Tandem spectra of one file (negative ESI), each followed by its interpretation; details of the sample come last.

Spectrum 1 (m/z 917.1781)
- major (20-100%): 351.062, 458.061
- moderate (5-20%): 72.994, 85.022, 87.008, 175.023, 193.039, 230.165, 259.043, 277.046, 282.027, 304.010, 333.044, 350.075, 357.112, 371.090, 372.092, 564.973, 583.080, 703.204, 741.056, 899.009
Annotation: Low-mass fragments fit 87.008 C3H3O3-, 72.994 C2HO3-. tR 7.0 min.

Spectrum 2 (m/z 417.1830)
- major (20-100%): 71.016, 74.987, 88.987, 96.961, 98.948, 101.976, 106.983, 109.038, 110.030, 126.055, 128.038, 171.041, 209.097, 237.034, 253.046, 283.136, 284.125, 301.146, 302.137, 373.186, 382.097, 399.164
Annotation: Low-mass fragments fit 171.041 C6H7N2O4-, 71.016 C3H3O2-. Tentative formulas, best first: C22H29N2O4S- 0.23. tR 7.0 min.

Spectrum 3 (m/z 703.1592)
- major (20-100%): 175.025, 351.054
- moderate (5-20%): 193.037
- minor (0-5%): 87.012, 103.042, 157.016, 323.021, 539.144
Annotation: Tentative formulas, best first: C28H35N2O17S- 0.10. tR 7.0 min.

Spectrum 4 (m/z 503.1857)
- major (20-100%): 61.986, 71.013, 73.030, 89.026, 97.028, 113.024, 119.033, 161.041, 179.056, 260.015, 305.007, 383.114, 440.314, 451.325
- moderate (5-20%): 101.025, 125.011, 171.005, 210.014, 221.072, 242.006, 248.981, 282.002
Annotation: Low-mass fragments fit 73.030 C3H5O2-, 71.013 C3H3O2-. tR 7.0 min.

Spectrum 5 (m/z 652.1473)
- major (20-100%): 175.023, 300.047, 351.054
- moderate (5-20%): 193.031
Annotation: Tentative formulas, best first: C32H30NO12S- 0.14. tR 7.1 min.

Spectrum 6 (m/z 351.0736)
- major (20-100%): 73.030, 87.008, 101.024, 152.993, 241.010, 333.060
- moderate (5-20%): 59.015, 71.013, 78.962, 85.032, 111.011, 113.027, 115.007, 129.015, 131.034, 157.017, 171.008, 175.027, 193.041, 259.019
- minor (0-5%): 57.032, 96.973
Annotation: Low-mass fragments fit 87.008 C3H3O3-, 73.030 C3H5O2-, 71.013 C3H3O2-, 59.015 C2H3O2-. tR 7.0 min.

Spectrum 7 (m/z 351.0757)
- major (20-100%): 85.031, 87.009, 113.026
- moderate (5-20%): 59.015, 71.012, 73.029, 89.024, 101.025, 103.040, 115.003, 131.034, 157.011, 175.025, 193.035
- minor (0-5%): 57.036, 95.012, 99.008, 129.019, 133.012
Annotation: Low-mass fragments fit 115.003 C4H3O4-, 113.026 C5H5O3-, 103.040 C4H7O3-, 89.024 C3H5O3-, 87.009 C3H3O3-, 85.031 C4H5O2-, 73.029 C3H5O2-, 59.015 C2H3O2-. Often a marker: 113.026 (hexuronic acid or hexose fragment); isomers are possible. Tentative formulas, best first: C14H15N4O5S- 0.41. tR 7.0 min.

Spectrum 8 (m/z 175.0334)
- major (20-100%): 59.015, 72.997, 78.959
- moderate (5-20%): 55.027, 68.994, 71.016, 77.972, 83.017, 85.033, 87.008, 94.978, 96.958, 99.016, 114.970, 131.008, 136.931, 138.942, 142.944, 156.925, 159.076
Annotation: Low-mass fragments fit 87.008 C3H3O3-. tR 7.0 min.

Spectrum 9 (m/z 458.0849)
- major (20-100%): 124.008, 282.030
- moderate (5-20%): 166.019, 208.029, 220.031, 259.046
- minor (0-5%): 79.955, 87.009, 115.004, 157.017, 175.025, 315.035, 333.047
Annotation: Tentative formulas, best first: C17H20N3O10S- 0.10. tR 7.0 min.

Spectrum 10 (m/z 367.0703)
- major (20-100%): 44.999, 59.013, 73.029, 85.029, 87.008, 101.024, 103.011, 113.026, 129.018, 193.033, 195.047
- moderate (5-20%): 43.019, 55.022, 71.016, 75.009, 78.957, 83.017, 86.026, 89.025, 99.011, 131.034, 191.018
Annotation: Low-mass fragments fit 113.026 C5H5O3-, 99.011 C4H3O3-, 89.025 C3H5O3-, 87.008 C3H3O3-, 86.026 C3H4NO2-, 75.009 C2H3O3-, 73.029 C3H5O2-, 71.016 C3H3O2-, 59.013 C2H3O2-, 43.019 C2H3O-. Often a marker: 113.026 (hexuronic acid or hexose fragment), 89.025 (lactate); isomers are possible. Tentative formulas, best first: C14H15N4O6S- 0.17. tR 7.0 min.

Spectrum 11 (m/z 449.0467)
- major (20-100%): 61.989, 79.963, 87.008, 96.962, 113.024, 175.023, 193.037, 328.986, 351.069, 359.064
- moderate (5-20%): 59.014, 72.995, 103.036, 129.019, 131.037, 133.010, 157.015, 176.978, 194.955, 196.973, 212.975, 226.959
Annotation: Low-mass fragments fit 87.008 C3H3O3-, 72.995 C2HO3-, 59.014 C2H3O2-. Tentative formulas, best first: C10H19N4O12P2- 0.23. tR 7.0 min.

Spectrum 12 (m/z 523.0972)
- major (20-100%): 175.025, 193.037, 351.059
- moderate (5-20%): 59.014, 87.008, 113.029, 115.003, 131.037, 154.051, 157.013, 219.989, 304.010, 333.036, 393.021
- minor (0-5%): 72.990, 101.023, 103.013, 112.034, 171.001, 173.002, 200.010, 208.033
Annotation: Low-mass fragments fit 115.003 C4H3O4-, 87.008 C3H3O3-, 59.014 C2H3O2-. tR 7.0 min.

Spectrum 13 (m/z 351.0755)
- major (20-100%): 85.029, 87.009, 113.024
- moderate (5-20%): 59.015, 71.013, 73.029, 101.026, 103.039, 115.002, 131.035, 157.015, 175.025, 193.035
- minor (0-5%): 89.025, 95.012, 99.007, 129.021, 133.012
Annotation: Low-mass fragments fit 87.009 C3H3O3-, 73.029 C3H5O2-, 71.013 C3H3O2-, 59.015 C2H3O2-. Tentative formulas, best first: C14H15N4O5S- 0.42. tR 7.0 min.

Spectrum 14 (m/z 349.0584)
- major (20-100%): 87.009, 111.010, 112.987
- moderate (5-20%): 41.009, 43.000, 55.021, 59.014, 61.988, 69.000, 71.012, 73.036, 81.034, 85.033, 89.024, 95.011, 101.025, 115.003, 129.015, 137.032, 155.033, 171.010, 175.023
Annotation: Low-mass fragments fit 115.003 C4H3O4-, 111.010 C5H3O3-, 89.024 C3H5O3-, 87.009 C3H3O3-, 59.014 C2H3O2-. tR 7.0 min.

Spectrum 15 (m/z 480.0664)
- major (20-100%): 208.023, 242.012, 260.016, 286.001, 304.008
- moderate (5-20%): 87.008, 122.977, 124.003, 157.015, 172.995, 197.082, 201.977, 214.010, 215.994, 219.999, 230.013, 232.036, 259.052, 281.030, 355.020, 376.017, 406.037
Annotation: Low-mass fragments fit 87.008 C3H3O3-. Tentative formulas, best first: C13H24NO14P2- 0.12. tR 7.0 min.

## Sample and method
Source: Haliotis discus hannai
Acquired on: ABI Sciex 5600 TripleTOF
Treatment: 31 °C acute heat for 3 hours
Material: hepatopancreas
Method: negative ion mode, HILIC
Acclimation: 30 °C for 62 days
This injection: heat exposure: group H exposure to 31°C for 3hours; chromatography: HILIC; Acquity UPLC BEH Amide (100 x 2.1mm, 1.7µm)
Project: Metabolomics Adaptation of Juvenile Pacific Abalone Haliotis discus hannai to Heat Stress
